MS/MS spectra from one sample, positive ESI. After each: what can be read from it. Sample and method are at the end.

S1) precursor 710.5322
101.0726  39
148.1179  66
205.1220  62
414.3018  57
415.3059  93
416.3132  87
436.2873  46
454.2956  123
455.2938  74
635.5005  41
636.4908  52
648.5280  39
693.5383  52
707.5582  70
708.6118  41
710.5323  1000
Best ion formula, uncertain: C44H72NO6+. A better scan would help confirm this. tR 13.0 min.

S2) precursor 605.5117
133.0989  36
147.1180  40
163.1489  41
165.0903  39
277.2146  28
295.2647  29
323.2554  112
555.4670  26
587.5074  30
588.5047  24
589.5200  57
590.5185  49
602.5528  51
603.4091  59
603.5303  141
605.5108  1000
Ion formula C36H70NaO5+; adduct and structure open. This ion alone may not settle the call. tR 13.0 min.

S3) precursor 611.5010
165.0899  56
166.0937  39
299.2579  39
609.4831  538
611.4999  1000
Best ion formula, uncertain: C38H68NaO4+. tR 13.0 min.

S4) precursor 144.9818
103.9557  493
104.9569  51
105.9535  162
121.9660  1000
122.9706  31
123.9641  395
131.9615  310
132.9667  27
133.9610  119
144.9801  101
Reads as inorganic or metal-containing ion. tR 13.0 min.

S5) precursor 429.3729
121.0615  48
135.0799  52 <C9H11O+>
137.0961  110 <C9H13O+>
145.1021  40
149.0940  81
159.1129  41
163.1126  86
164.0836  221 <C10H12O2+•>
165.0913  1000 <C10H13O2+>
166.0958  200
173.1319  41 <C13H17+>
175.1106  43 <C12H15O+>
177.0918  78
191.1063  64 <C12H15O2+>
205.1237  78
233.1524  46 <C15H21O2+>
427.2982  48
429.3736  457 <precursor>
Likely formula C29H48O2 ([M+H]+, ion C29H49O2+). Class: Prenol lipids. tR 13.1 min.
Possible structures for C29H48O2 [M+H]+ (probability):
  C=C(C)CCCC(C)CCCC(C)CCCC1(C)CCc2c(C)c(O)c(C)c(C)c2O1, p=0.30
  C=C(C)C(CCC(C)CCCC(C)C)CCC1(C)CCc2c(C)c(O)c(C)c(C)c2O1, p=0.03
  something else, p=0.67

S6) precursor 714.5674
119.0845  77 <C9H11+>
145.0999  98 <C11H13+>
147.1165  72 <C11H15+>
161.1322  67 <C12H17+>
203.1399  116
215.1821  70
229.1590  118 <C16H21O+>
229.1926  68
306.2794  169 <C20H36NO+>
321.2568  112 <C24H33+>
322.2534  73 <C23H32N+>
339.2716  135
340.2721  59
414.3000  1000 <C26H40NO3+>
415.3043  487
710.5338  103
711.5350  114
712.5410  63
Likely formula C44H75NO6 ([M+H]+, ion C44H76NO6+). Class: Steroids and steroid derivatives. tR 13.1 min.
Possible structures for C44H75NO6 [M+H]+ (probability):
  CCCCCCCCC=CCCCCCCCC(=O)OC1CCC2(C)C(CCC3C2CC(O)C2(C)C(C(C)CCC(=O)NCC(=O)O)CCC32)C1 (in silico), p=0.15
  something else, p=0.85

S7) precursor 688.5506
147.1158  105 <C11H15+>
158.0786  104
159.1137  82
189.1237  77
201.1607  126
203.1445  71
211.1512  62
212.1525  63
215.1762  111
229.1591  61 <C16H21O+>
243.2077  78
321.2549  73
339.2688  148 <C24H35O+>
340.2740  69
414.3007  1000 <C26H40NO3+>
415.3059  289
416.3088  106
670.5377  73 <C42H72NO5+ (H2O lost)>
[M+H]+ of C42H73NO6; a weak lead is CCCCCCCCCCCCCCCC(=O)OC1CCC2(C)C(CCC3C2CC(O)C2(C)C(C(C)CCC(=O)NCC(=O)O)CCC32)C1 or something close to it. Class: Steroids and steroid derivatives. tR 13.1 min.
Possible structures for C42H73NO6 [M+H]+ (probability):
  CCCCCCCCCCCCCCCC(=O)OC1CCC2(C)C(CCC3C2CC(O)C2(C)C(C(C)CCC(=O)NCC(=O)O)CCC32)C1, p=0.25
  CCCCCCCCCCCCCCCC(=O)OC1CC2C(CCC3CC(O)CCC32C)C2CCC(C(C)CCC(=O)NCC(=O)O)C12C (in silico), p=0.07
  CCCCCCCCCCCCCCCC(=O)OC1CC2CC(O)CCC2(C)C2CCC3(C)C(C(C)CCC(=O)NCC(=O)O)CCC3C12 (in silico), p=0.03
  something else, p=0.65

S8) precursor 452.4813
116.1073  38 <C6H14NO+>
200.2017  54
228.2312  194 <C14H30NO+>
229.2443  39
256.2628  82 <C16H34NO+>
284.2971  39
340.3516  24
410.4295  36
411.3482  41
452.4803  1000 <precursor>
Likely formula C30H61NO ([M+H]+, ion C30H62NO+). A better scan would help confirm this. tR 13.2 min.
Possible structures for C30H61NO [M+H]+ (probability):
  N-hexadecyltetradecanamide, CCCCCCCCCCCCCCCCNC(=O)CCCCCCCCCCCCC, p=0.20
  N-octadecyldodecanamide, CCCCCCCCCCCCCCCCCCNC(=O)CCCCCCCCCCC, p=0.14
  N-tetradecylhexadecanamide, CCCCCCCCCCCCCCCC(=O)NCCCCCCCCCCCCCC, p=0.09
  N-dodecyloctadecanamide, CCCCCCCCCCCCCCCCCC(=O)NCCCCCCCCCCCC, p=0.08
  something else, p=0.49

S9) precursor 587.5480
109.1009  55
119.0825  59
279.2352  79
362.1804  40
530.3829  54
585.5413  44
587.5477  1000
Best ion formula, uncertain: C36H72N2NaO2+. This ion alone may not settle the call. tR 13.2 min.

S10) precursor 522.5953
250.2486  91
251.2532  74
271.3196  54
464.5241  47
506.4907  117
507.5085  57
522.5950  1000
Best ion formula, uncertain: C36H76N+. A better scan would help confirm this. tR 13.2 min.

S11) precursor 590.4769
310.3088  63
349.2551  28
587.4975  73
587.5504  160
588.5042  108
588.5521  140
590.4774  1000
Best ion formula, uncertain: C34H65NNaO5+. A better scan would help confirm this. tR 13.4 min.

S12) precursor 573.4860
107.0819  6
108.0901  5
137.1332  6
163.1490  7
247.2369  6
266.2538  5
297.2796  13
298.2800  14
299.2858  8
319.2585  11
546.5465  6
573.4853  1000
Ion formula C35H66NaO4+; adduct and structure open. This ion alone may not settle the call. tR 13.5 min.

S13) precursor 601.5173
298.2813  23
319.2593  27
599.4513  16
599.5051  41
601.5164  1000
Best ion formula, uncertain: C37H70NaO4+. A better scan would help confirm this. tR 13.5 min.

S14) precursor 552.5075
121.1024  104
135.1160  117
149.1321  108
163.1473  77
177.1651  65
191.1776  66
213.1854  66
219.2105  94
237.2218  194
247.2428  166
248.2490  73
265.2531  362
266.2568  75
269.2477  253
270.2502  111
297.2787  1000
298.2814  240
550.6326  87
Low-mass fragments fit 163.1473 C12H19+, 149.1321 C11H17+, 135.1160 C10H15+. No confident formula. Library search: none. tR 13.5 min.

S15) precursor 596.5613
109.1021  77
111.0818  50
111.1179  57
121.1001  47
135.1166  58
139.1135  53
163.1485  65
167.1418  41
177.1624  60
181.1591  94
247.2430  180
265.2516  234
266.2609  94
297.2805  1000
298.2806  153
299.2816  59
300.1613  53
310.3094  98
Best ion formula, uncertain: C37H74NO4+. This ion alone may not settle the call. tR 13.5 min.

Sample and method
Organism or sample type: Homo sapiens
Mass spectrometer: maXis
Study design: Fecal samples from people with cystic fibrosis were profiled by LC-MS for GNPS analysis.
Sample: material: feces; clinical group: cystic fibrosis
Data set: CF Fecal study
Repository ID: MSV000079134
